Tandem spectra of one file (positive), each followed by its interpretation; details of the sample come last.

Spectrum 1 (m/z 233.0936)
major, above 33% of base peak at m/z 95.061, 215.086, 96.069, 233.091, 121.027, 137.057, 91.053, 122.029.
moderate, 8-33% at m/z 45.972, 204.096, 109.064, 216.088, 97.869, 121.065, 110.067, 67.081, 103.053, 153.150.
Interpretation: [M+H]+ of C12H12N2O3; best candidate, uncertain: Dazoxiben, O=C(O)c1ccc(OCCn2ccnc2)cc1. RT = 2.8 min

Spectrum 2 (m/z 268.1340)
major, above 33% of base peak at m/z 191.085 [C15H11+], 190.076, 219.083.
moderate, 8-33% at m/z 192.092, 201.073, 237.093 [C16H13O2+], 165.077, 171.131, 189.069 [C15H9+], 192.067, 180.090, 200.062, 219.919, 102.090 [C5H12NO+], 179.087, 207.083, 178.874, 84.089.
Interpretation: [M+H]+ of C17H17NO2; a weak lead is apomorphine, CN1CCc2cccc3c2C1Cc1ccc(O)c(O)c1-3 or something close to it. Likely class: Aporphines. RT = 3.0 min.
Candidates for C17H17NO2 [M+H]+, with the chance of each: apomorphine, CN1CCc2cccc3c2C1Cc1ccc(O)c(O)c1-3: 0.25; CN1CCc2cc(O)c(O)c3c2C1Cc1ccccc1-3: 0.09; Norapocodeine, COc1ccc2c(c1O)-c1cccc3c1C(C2)NCC3: 0.07; CN1CCc2ccc(O)c3c2C1Cc1ccc(O)cc1-3: 0.06; CN1CCc2cccc3c2C1Cc1cc(O)c(O)cc1-3: 0.06; not listed: 0.47

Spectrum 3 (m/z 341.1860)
major, above 33% of base peak at m/z 144.082 [C10H10N+], 341.186 [precursor], 145.082.
moderate, 8-33% at m/z 198.117, 117.071 [C9H9+], 327.083, 186.101, 210.119, 288.146, 241.092, 229.103, 90.065, 159.068, 117.872, 156.065 [C7H10NO3+], 194.102, 152.105 [C9H14NO+], 189.833.
Interpretation: [M+H]+ of C20H24N2O3; probably Yohimbic Acid, O=C(O)C1C(O)CCC2CN3CCc4c([nH]c5ccccc45)C3CC21 or a near isomer. RT = 3.2 min.
Candidates for C20H24N2O3 [M+H]+, with the chance of each: Yohimbic Acid, O=C(O)C1C(O)CCC2CN3CCc4c([nH]c5ccccc45)C3CC21: 0.34; not listed: 0.66

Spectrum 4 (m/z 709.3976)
major, above 33% of base peak at m/z 355.202.
moderate, 8-33% at m/z 356.203, 212.127 [C11H18NO3+], 144.082.
minor, below 8% at m/z 145.085, 357.211, 194.116, 224.128, 162.091, 355.351, 156.045, 275.867, 133.118, 353.161, 355.146, 54.060, 279.153, 507.435.
Interpretation: Ion formula probably C42H53N4O6+. RT = 3.5 min

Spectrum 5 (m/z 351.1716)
major, above 33% of base peak at m/z 351.171 [precursor].
moderate, 8-33% at m/z 182.086, 333.158 [C21H21N2O2+], 319.149, 334.166, 301.129, 181.075 [C12H9N2+], 207.091 [C14H11N2+].
minor, below 8% at m/z 273.140 [C19H17N2+], 233.107 [C16H13N2+], 219.089, 234.114 [C13H16NO3+], 183.089, 195.092 [C13H11N2+], 221.107 [C15H13N2+], 130.984, 196.099, 277.136.
Interpretation: C21H23N2O3+; most likely C21H22N2O3 as [M+H]+. No structure assigned. RT = 3.6 min

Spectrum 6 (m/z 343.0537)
major, above 33% of base peak at m/z 151.032 [C7H7N2S+].
moderate, 8-33% at m/z 160.051 [C8H6N3O+], 153.028, 118.054.
minor, below 8% at m/z 149.015 [C7H5N2S+], 177.012 [C8H5N2OS+], 136.050 [C6H6N3O+], 92.051 [C3H10NS+], 257.072 [C9H13N4O3S+], 77.989, 192.988 [C8H5N2S2+], 109.075 [C6H9N2+], 124.024, 285.184, 93.059, 132.146, 135.058, 282.187.
Interpretation: Likely COC(=O)NC(S)=Nc1ccccc1N=C(S)NC(=O)OC (C12H14N4O4S2, [M+H]+). RT = 4.1 min.
Candidates for C12H14N4O4S2 [M+H]+, with the chance of each: COC(=O)NC(S)=Nc1ccccc1N=C(S)NC(=O)OC: 0.77; CCOC(=O)NC(=S)Nc1ccccc1NC(=S)NC(=O)O: 0.10; not listed: 0.13

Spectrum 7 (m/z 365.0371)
major, above 33% of base peak at m/z 151.031, 289.996, 285.695, 152.039, 290.048, 114.988, 156.939 [C3H2NaO2S2+], 188.976, 131.066, 237.997, 146.076, 268.014, 248.042, 257.021, 139.978, 79.956, 113.987, 160.043 [C6H10NO2S+].
Interpretation: [M+Na]+ of C12H14N4O4S2; best candidate, uncertain: COC(=O)NC(S)=Nc1ccccc1N=C(S)NC(=O)OC. RT = 4.2 min.
Candidates for C12H14N4O4S2 [M+Na]+, with the chance of each: COC(=O)NC(S)=Nc1ccccc1N=C(S)NC(=O)OC: 0.61; not listed: 0.39

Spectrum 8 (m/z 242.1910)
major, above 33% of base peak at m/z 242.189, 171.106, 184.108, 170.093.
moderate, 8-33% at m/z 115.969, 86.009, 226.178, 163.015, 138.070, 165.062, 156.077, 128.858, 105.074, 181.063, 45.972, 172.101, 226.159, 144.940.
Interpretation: Ion formula probably C17H24N+. Some main peaks are unassigned, so the spectrum may be mixed. RT = 5.2 min

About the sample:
MS platform: maXis
Study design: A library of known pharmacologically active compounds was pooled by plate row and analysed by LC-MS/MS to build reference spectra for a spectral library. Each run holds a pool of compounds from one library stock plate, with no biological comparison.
Run type: standard
Extract: methanol
Dose: 10 µM
Project: NIH Pharmacologically Active Library
